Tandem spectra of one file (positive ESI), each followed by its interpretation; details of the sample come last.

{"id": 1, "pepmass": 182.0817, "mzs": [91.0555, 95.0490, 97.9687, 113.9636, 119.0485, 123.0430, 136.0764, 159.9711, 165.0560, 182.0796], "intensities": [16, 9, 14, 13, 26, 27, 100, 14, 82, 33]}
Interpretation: Tentatively Tyrosine, NC(Cc1ccc(O)cc1)C(=O)O (C9H11NO3, [M+H]+). This scan alone may not settle the call. Estimated probability 0.52. Retention time: 0.8 min.
Peak assignments: 182.0796 C9H12NO3+ (precursor) | 136.0764 C8H10NO+ (loss of CH2O2) | 123.0430 C7H7O2+ (loss of C2H5NO) | 119.0485 C8H7O+ (loss of CH5NO2) | 95.0490 C6H7O+ (loss of C3H5NO2)
Candidates for C9H11NO3 [M+H]+, with the chance of each: Tyrosine, NC(Cc1ccc(O)cc1)C(=O)O, p=52% | o-Tyrosine, NC(Cc1ccccc1O)C(=O)O, p=5% | 2-[(2-hydroxyphenyl)methylamino]acetic acid, O=C(O)CNCc1ccccc1O, p=4% | 3-Hydroxyphenylalanine, NC(Cc1cccc(O)c1)C(=O)O, p=4% | something else, p=35%

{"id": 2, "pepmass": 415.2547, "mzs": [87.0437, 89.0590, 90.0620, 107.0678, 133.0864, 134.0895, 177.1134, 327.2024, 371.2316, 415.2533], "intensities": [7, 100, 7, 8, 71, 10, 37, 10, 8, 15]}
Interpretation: [M+H]+ of C18H38O10, probably Nonaethylene glycol, OCCOCCOCCOCCOCCOCCOCCOCCOCCO. Likely class: Organooxygen compounds. This scan alone may not settle the call. Estimated probability 0.90. Retention time: 0.8 min.
Peak assignments: 415.2533 C18H39O10+ (precursor) | 327.2024 C14H31O8+ (piece *OCCOCCOCCOCCOCCOCCOCCO) | 133.0864 C6H13O3+ (piece *CCOCCOCCO) | 89.0590 C4H9O2+ (piece *CCOCCO) | 87.0437 C4H7O2+
Candidates for C18H38O10 [M+H]+, with the chance of each: Nonaethylene glycol, OCCOCCOCCOCCOCCOCCOCCOCCOCCO, p=90% | something else, p=10%

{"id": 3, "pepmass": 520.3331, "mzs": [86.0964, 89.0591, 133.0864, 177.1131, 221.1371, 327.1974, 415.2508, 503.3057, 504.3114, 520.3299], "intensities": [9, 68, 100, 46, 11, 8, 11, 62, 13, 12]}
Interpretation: [M+NH4]+ of C22H46O12, probably undecaethylene glycol, OCCOCCOCCOCCOCCOCCOCCOCCOCCOCCOCCO. Likely class: Organooxygen compounds. Estimated probability 0.80. Retention time: 0.8 min.
Peak assignments: 520.3299 C22H50NO12+ (precursor) | 503.3057 C22H47O12+ (loss of NH3) | 133.0864 C6H13O3+ (piece *CCOCCOCCO) | 89.0591 C4H9O2+ (piece *CCOCCO)
Candidates for C22H46O12 [M+NH4]+, with the chance of each: undecaethylene glycol, OCCOCCOCCOCCOCCOCCOCCOCCOCCOCCOCCO, p=80% | something else, p=20%

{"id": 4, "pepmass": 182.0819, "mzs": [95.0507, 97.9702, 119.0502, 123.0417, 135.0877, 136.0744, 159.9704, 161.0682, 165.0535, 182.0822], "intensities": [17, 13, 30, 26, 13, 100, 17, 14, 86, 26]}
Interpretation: Ion formula C9H12NO3+; adduct and structure open. Retention time: 0.8 min.

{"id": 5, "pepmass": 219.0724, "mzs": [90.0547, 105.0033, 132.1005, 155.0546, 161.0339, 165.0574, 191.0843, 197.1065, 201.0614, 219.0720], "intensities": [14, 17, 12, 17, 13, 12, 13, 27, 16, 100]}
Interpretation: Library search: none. No formula scored well. Neutral losses: H2O to 201.0614. Small ions: 90.0547 C3H8NO2+. Retention time: 0.8 min.

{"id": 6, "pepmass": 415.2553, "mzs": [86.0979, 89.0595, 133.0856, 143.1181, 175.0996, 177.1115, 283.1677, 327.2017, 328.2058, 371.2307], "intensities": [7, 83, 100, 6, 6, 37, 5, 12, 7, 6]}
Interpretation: [M+H]+ of C18H38O10, probably Nonaethylene glycol, OCCOCCOCCOCCOCCOCCOCCOCCOCCO. Likely class: Organooxygen compounds. This scan alone may not settle the call. Estimated probability 0.81. Retention time: 0.8 min.
Peak assignments: 327.2017 C14H31O8+ (piece *OCCOCCOCCOCCOCCOCCOCCO) | 177.1115 C8H17O4+ (piece *CCOCCOCCOCCO) | 133.0856 C6H13O3+ (piece *CCOCCOCCO) | 89.0595 C4H9O2+ (piece *CCOCCO)
Candidates for C18H38O10 [M+H]+, with the chance of each: Nonaethylene glycol, OCCOCCOCCOCCOCCOCCOCCOCCOCCO, p=81% | something else, p=19%

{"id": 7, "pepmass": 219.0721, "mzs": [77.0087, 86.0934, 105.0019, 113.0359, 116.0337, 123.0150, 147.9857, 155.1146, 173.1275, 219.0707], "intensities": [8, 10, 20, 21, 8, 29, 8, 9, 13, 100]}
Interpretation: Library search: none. No formula scored well. Small ions: 116.0337 C4H6NO3+. Retention time: 0.9 min.

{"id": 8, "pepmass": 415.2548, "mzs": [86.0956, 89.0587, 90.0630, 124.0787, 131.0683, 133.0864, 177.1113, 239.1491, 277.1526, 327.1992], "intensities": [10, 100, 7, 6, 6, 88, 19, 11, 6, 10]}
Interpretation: [M+H]+ of C18H38O10, probably Nonaethylene glycol, OCCOCCOCCOCCOCCOCCOCCOCCOCCO. This scan alone may not settle the call. Estimated probability 0.77. Retention time: 0.9 min.
Peak assignments: 239.1491 C10H23O6+ (piece *OCCOCCOCCOCCOCCO) | 177.1113 C8H17O4+ (piece *CCOCCOCCOCCO) | 133.0864 C6H13O3+ (piece *CCOCCOCCO) | 89.0587 C4H9O2+ (piece *CCOCCO)
Candidates for C18H38O10 [M+H]+, with the chance of each: Nonaethylene glycol, OCCOCCOCCOCCOCCOCCOCCOCCOCCO, p=77% | something else, p=23%

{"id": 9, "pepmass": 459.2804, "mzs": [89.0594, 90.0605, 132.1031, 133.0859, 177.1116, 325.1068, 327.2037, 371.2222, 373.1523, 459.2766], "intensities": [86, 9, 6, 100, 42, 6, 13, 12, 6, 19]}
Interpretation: [M+H]+ of C20H42O11, probably decaethylene glycol, OCCOCCOCCOCCOCCOCCOCCOCCOCCOCCO. Likely class: Organooxygen compounds. Estimated probability 0.82. Retention time: 0.9 min.
Peak assignments: 459.2766 C20H43O11+ (precursor) | 177.1116 C8H17O4+ (piece *CCOCCOCCOCCO) | 133.0859 C6H13O3+ (piece *CCOCCOCCO) | 89.0594 C4H9O2+ (piece *CCOCCO)
Candidates for C20H42O11 [M+H]+, with the chance of each: decaethylene glycol, OCCOCCOCCOCCOCCOCCOCCOCCOCCOCCO, p=82% | something else, p=18%

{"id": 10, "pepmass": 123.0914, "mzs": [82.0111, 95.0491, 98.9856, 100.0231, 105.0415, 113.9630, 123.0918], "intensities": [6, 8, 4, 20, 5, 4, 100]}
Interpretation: Tentative composition C7H11N2+. This scan alone may not settle the call. Retention time: 0.9 min.

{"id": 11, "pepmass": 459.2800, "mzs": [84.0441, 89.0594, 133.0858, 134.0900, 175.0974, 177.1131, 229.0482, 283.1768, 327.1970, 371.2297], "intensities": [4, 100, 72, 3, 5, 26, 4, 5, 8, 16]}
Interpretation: [M+H]+ of C20H42O11, probably decaethylene glycol, OCCOCCOCCOCCOCCOCCOCCOCCOCCOCCO. This scan alone may not settle the call. Estimated probability 0.75. Retention time: 0.9 min.
Peak assignments: 133.0858 C6H13O3+ (piece *CCOCCOCCO) | 89.0594 C4H9O2+ (piece *CCOCCO)
Candidates for C20H42O11 [M+H]+, with the chance of each: decaethylene glycol, OCCOCCOCCOCCOCCOCCOCCOCCOCCOCCO, p=75% | something else, p=25%

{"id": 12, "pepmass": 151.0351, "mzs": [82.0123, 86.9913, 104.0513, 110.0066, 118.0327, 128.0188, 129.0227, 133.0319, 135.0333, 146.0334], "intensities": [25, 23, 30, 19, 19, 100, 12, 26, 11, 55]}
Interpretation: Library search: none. No formula scored well. Retention time: 0.9 min.

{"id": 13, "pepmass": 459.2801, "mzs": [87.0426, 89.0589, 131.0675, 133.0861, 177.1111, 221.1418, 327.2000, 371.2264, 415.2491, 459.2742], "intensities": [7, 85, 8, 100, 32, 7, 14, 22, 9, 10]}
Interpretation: [M+H]+ of C20H42O11, probably decaethylene glycol, OCCOCCOCCOCCOCCOCCOCCOCCOCCOCCO. This scan alone may not settle the call. Estimated probability 0.75. Retention time: 0.9 min.
Peak assignments: 459.2742 C20H43O11+ (precursor) | 371.2264 C16H35O9+ (piece *OCCOCCOCCOCCOCCOCCOCCOCCO) | 327.2000 C14H31O8+ (piece *OCCOCCOCCOCCOCCOCCOCCO) | 177.1111 C8H17O4+ (piece *CCOCCOCCOCCO) | 133.0861 C6H13O3+ (piece *CCOCCOCCO) | 89.0589 C4H9O2+ (piece *CCOCCO)
Candidates for C20H42O11 [M+H]+, with the chance of each: decaethylene glycol, OCCOCCOCCOCCOCCOCCOCCOCCOCCOCCO, p=75% | something else, p=25%

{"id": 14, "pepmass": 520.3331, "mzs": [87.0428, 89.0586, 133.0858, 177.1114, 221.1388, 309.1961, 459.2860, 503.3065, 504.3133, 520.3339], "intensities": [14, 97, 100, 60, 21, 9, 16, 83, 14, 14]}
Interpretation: [M+NH4]+ of C22H46O12, probably undecaethylene glycol, OCCOCCOCCOCCOCCOCCOCCOCCOCCOCCOCCO. This scan alone may not settle the call. Estimated probability 0.78. Retention time: 0.9 min.
Peak assignments: 520.3339 C22H50NO12+ (precursor) | 503.3065 C22H47O12+ (loss of NH3) | 221.1388 C10H21O5+ (piece *CCOCCOCCOCCOCCO) | 177.1114 C8H17O4+ (piece *CCOCCOCCOCCO) | 133.0858 C6H13O3+ (piece *CCOCCOCCO)
Candidates for C22H46O12 [M+NH4]+, with the chance of each: undecaethylene glycol, OCCOCCOCCOCCOCCOCCOCCOCCOCCOCCOCCO, p=78% | something else, p=22%

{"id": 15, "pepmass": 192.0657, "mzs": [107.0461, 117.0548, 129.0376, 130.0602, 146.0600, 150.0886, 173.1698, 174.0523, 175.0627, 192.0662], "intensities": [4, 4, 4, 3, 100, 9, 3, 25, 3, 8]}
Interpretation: Tentative composition C10H10NO3+. The call may need more than this one scan. Estimated probability 0.72. Retention time: 0.9 min.
Peak assignments: 192.0662 C10H10NO3+ (precursor) | 146.0600 C9H8NO+ (loss of CH2O2)
Candidates for C10H9NO3 [M+H]+, with the chance of each: (2-oxo-2,3-dihydro-1H-indol-3-yl)acetic acid, O=C(O)CC1C(O)=Nc2ccccc21, p=29% | 5-hydroxyindole-3-acetic acid, O=C(O)Cc1c[nH]c2ccc(O)cc12, p=5% | something else, p=66%

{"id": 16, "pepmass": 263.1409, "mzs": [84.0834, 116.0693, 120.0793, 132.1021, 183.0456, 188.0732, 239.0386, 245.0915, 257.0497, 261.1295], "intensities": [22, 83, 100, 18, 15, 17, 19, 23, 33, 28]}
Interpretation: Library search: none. No formula scored well. Small ions: 132.1021 C6H14NO2+. Retention time: 0.9 min.

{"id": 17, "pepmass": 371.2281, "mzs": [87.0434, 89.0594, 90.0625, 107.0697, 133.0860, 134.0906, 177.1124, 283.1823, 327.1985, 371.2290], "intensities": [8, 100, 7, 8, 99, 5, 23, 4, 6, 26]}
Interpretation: [M+H]+ of C16H34O9, probably Octaethylene glycol, OCCOCCOCCOCCOCCOCCOCCOCCO. Likely class: Organooxygen compounds. Estimated probability 0.90. Retention time: 0.9 min.
Peak assignments: 371.2290 C16H35O9+ (precursor) | 177.1124 C8H17O4+ (piece *CCOCCOCCOCCO) | 133.0860 C6H13O3+ (piece *CCOCCOCCO) | 107.0697 C4H11O3+ (piece *OCCOCCO) | 89.0594 C4H9O2+ (piece *CCOCCO) | 87.0434 C4H7O2+
Candidates for C16H34O9 [M+H]+, with the chance of each: Octaethylene glycol, OCCOCCOCCOCCOCCOCCOCCOCCO, p=90% | something else, p=10%

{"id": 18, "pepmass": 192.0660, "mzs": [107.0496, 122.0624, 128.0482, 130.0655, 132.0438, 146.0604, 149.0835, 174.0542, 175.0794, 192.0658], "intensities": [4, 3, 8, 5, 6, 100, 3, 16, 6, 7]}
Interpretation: Tentative composition C10H10NO3+. The call may need more than this one scan. Estimated probability 0.72. Retention time: 0.9 min.
Peak assignments: 192.0658 C10H10NO3+ (precursor) | 174.0542 C10H8NO2+ (loss of H2O) | 146.0604 C9H8NO+ (loss of CH2O2) | 132.0438 C8H6NO+ (loss of C2H4O2) | 130.0655 C9H8N+ (loss of CH2O3)
Candidates for C10H9NO3 [M+H]+, with the chance of each: (2-oxo-2,3-dihydro-1H-indol-3-yl)acetic acid, O=C(O)CC1C(O)=Nc2ccccc21, p=47% | something else, p=53%

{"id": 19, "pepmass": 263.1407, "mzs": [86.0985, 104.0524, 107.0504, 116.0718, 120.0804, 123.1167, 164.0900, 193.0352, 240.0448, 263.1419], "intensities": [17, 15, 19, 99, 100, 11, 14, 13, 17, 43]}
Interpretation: Tentative composition C14H19N2O3+. This scan alone may not settle the call. Retention time: 0.9 min.

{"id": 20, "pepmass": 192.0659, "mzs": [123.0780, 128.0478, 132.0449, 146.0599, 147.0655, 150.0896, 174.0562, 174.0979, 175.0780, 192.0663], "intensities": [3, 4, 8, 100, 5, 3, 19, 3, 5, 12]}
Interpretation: Tentative composition C10H10NO3+. The call may need more than this one scan. Estimated probability 0.78. Retention time: 1.0 min.
Peak assignments: 192.0663 C10H10NO3+ (precursor) | 146.0599 C9H8NO+ (loss of CH2O2) | 132.0449 C8H6NO+ (loss of C2H4O2)
Candidates for C10H9NO3 [M+H]+, with the chance of each: (2-oxo-2,3-dihydro-1H-indol-3-yl)acetic acid, O=C(O)CC1C(O)=Nc2ccccc21, p=56% | something else, p=44%

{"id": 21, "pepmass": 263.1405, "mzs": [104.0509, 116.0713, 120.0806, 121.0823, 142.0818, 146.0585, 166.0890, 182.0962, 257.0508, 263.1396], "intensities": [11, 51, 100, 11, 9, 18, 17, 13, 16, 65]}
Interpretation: Tentative composition C14H19N2O3+. This scan alone may not settle the call. Estimated probability 0.73. Retention time: 1.0 min.
Peak assignments: 263.1396 C14H19N2O3+ (precursor) | 182.0962 C13H12N+ (loss of CH7NO3) | 120.0806 C8H10N+ | 116.0713 C5H10NO2+

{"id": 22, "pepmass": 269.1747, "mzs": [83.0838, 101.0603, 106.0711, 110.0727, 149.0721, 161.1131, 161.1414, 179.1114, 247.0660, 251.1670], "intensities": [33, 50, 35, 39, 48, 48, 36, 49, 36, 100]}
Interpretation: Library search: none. No formula scored well. Small ions: 101.0603 C5H9O2+. Retention time: 1.0 min.

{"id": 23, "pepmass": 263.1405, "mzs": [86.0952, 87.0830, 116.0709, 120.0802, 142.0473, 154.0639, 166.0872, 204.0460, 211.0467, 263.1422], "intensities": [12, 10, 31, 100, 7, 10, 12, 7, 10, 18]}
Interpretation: Tentative composition C14H19N2O3+. This scan alone may not settle the call. Estimated probability 0.72. Retention time: 1.0 min.
Peak assignments: 120.0802 C8H10N+ | 116.0709 C5H10NO2+

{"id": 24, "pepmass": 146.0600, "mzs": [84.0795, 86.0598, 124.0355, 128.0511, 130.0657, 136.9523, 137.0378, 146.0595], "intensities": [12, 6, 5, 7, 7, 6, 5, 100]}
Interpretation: Ion formula C9H8NO+; adduct and structure open. Retention time: 1.0 min.

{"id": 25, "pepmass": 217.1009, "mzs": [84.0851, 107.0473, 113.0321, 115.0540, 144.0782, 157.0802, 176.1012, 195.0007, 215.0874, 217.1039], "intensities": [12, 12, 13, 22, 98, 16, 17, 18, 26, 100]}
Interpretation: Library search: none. No formula scored well. Neutral losses: C2H4O2 to 157.0802. Retention time: 1.0 min.

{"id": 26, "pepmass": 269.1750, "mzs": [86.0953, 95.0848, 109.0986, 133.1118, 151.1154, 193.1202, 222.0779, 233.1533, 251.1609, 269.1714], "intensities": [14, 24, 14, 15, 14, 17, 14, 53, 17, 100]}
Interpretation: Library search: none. No formula scored well. Neutral losses: 2 H2O to 233.1533. Small ions: 95.0848 C7H11+. Retention time: 1.0 min.

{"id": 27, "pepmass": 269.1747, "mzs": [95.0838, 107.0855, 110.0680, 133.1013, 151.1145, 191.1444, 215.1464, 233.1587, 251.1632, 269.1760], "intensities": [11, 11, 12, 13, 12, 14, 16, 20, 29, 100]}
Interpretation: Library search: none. No formula scored well. Neutral losses: H2O to 251.1632. Small ions: 133.1013 C10H13+, 107.0855 C8H11+. Retention time: 1.1 min.

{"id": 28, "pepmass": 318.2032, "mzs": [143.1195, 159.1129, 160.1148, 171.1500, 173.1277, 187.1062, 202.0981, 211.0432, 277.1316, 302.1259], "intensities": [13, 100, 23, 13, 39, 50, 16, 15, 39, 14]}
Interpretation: Tentative composition C14H28N3O5+. This scan alone may not settle the call. Retention time: 1.1 min.

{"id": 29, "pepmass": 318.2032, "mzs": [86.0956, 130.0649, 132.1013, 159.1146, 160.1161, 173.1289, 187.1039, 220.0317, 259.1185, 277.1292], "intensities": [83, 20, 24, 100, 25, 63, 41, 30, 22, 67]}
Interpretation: Likely formula C14H27N3O5 ([M+H]+, ion C14H28N3O5+). Much of the strong signal is not assigned to this ion. Retention time: 1.1 min.

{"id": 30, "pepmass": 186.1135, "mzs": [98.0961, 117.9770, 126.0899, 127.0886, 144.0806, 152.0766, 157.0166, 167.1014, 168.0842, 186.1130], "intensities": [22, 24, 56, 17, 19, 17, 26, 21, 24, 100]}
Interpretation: Tentative composition C9H16NO3+. This scan alone may not settle the call. Much of the strong signal is not assigned to this ion. Retention time: 1.1 min.

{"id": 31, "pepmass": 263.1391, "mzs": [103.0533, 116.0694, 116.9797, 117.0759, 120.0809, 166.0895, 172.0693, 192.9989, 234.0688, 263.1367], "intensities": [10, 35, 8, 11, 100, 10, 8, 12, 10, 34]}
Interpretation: Likely formula C14H18N2O3 ([M+H]+, ion C14H19N2O3+). Estimated probability 0.80. Retention time: 1.1 min.
Peak assignments: 263.1367 C14H19N2O3+ (precursor) | 120.0809 C8H10N+ | 103.0533 C8H7+

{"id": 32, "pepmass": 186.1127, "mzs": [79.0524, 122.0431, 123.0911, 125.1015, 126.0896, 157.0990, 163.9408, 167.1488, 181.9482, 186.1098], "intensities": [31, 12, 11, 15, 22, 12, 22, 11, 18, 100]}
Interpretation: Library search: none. No formula scored well. Small ions: 123.0911 C7H11N2+. Retention time: 1.1 min.

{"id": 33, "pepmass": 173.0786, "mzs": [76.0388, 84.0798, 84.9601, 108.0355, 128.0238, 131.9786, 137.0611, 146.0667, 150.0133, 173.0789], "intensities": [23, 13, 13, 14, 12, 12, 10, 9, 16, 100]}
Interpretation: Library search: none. No formula scored well. Neutral losses: HCN to 146.0667. Retention time: 1.2 min.

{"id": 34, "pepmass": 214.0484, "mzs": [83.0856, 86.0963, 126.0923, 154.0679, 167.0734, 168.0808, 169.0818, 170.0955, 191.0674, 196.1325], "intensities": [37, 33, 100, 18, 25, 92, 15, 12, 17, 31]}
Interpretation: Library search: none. No formula scored well. Retention time: 1.2 min.

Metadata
Organism: Homo sapiens
Acquired on: maXis
Material: feces (swab extract)
Extract: 90% ethanol-water
Project: AMG Veg 500 09222016
